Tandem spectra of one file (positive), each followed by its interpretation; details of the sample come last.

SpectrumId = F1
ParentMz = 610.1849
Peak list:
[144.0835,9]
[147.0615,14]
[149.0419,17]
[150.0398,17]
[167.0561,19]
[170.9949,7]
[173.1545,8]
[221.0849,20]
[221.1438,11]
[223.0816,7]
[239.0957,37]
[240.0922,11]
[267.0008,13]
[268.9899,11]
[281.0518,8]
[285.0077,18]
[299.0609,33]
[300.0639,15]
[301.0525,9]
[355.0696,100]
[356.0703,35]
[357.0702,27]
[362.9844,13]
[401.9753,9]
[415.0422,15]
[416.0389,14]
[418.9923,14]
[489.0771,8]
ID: Reads as siloxane background ion. A better scan would help confirm this. Retention time: 3063 s.

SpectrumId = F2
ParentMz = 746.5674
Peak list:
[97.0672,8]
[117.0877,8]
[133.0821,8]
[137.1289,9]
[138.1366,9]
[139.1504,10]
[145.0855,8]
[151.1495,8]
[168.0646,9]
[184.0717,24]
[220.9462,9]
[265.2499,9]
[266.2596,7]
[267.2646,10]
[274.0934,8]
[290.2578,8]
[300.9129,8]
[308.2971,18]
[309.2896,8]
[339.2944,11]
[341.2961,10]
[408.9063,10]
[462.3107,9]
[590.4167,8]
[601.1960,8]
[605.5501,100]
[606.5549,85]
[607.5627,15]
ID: Best ion formula, uncertain: C41H81NO8P+. Class: Glycerophospholipids. Retention time: 3068 s.
Assigned peaks: m/z 606.5549 C35H77NO4P+; m/z 605.5501 C39H73O4+; m/z 590.4167 C31H61NO7P+; m/z 308.2971 C20H38NO+; m/z 184.0717 C5H15NO4P+; m/z 168.0646 C8H10NO3+; m/z 151.1495 C11H19+; m/z 145.0855 C7H13O3+

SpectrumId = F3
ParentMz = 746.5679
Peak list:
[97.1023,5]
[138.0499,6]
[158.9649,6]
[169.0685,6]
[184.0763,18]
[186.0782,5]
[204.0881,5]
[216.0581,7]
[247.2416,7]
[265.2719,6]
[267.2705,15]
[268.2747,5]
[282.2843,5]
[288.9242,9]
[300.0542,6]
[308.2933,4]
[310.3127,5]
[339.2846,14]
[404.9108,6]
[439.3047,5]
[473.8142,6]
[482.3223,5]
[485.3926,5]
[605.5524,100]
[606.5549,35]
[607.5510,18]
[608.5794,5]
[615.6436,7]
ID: Best ion formula, uncertain: C41H81NO8P+. Class: Glycerophospholipids. Retention time: 3070 s.
Assigned peaks: m/z 605.5524 C39H73O4+; m/z 482.3223 C23H49NO7P+; m/z 310.3127 C20H40NO+; m/z 267.2705 C18H35O+; m/z 247.2416 C18H31+; m/z 204.0881 C8H14NO5+; m/z 184.0763 C12H10NO+; m/z 97.1023 C7H13+

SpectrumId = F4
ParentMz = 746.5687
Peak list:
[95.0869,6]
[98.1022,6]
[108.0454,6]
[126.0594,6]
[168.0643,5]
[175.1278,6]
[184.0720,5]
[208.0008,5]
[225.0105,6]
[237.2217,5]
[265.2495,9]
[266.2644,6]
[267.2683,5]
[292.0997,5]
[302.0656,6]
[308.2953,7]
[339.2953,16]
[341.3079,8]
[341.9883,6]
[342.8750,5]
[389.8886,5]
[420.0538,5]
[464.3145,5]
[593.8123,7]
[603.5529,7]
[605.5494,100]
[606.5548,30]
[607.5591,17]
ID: Best ion formula, uncertain: C41H81NO8P+. Class: Glycerophospholipids. Retention time: 3073 s.
Assigned peaks: m/z 605.5494 C39H73O4+; m/z 464.3145 C23H47NO6P+; m/z 308.2953 C20H38NO+; m/z 267.2683 C18H35O+; m/z 237.2217 C16H29O+; m/z 208.0008 C5H7NO6P+; m/z 184.0720 C5H15NO4P+; m/z 168.0643 C8H10NO3+; m/z 108.0454 C6H6NO+; m/z 95.0869 C7H11+

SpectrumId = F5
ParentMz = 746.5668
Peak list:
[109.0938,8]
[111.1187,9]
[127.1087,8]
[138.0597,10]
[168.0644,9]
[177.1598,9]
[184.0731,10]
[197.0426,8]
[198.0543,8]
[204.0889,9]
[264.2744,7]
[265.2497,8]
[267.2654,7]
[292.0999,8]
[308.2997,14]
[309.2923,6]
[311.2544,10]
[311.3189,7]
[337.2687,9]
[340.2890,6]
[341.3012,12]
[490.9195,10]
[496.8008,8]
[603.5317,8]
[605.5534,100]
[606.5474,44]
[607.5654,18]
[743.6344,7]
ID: Best ion formula, uncertain: C41H81NO8P+. Class: Glycerophospholipids. Retention time: 3080 s.
Assigned peaks: m/z 607.5654 C39H75O4+; m/z 606.5474 C38H72NO4+; m/z 605.5534 C39H73O4+; m/z 197.0426 C9H9O5+; m/z 184.0731 C5H15NO4P+; m/z 168.0644 C8H10NO3+

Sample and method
Species: Pseudomonas aeruginosa
Instrument: maXis
Preparation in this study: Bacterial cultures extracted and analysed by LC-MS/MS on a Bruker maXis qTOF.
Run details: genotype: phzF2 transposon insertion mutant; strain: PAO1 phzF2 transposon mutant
Dataset: Paeruginosa PAO1 - PhzF2 metabolomics
